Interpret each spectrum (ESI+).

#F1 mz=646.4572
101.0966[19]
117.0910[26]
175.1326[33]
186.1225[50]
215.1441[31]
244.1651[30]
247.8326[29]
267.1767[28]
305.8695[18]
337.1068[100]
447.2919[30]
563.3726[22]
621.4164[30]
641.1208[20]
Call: By mass alone: 117.0910 C6H13O2+, 101.0966 C6H13O+. It comes off at 583 s.

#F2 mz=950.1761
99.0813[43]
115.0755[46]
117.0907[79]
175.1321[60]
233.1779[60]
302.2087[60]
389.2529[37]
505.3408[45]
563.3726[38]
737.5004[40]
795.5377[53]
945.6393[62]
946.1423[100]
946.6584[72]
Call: By mass alone: 115.0755 C6H11O2+. It comes off at 583 s.

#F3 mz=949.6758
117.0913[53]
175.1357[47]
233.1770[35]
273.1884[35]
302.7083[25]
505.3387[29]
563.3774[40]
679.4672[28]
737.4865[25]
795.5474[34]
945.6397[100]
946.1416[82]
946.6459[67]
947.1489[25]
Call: By mass alone: 117.0913 C6H13O2+. It comes off at 584 s.

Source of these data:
Organism: Homo sapiens
Acquired on: maXis
Material: feces
Dataset: Danone fermentation study
Tags: fecal, fermentation, fermented foods
MassIVE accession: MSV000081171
